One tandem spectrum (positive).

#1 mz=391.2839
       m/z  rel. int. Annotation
    56.306      0.084
    60.797      0.100
    69.508      0.092
    81.844      0.082
   113.060      0.148  C6H9O2+
   142.986      0.106
   149.023      1.000  C8H5O3+
   251.357      0.082
-> Ion formula probably C24H39O4+. May be an in-source fragment. (p = 0.89). Observed at 120 s. CE 30.

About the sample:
Instrument: Thermo Orbitrap ID-X Tribrid
Study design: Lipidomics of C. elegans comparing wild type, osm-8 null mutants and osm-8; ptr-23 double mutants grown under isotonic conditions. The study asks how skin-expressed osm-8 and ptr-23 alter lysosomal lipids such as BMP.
Run type: pooled QC
Method: positive mode lipidomics, C18
Run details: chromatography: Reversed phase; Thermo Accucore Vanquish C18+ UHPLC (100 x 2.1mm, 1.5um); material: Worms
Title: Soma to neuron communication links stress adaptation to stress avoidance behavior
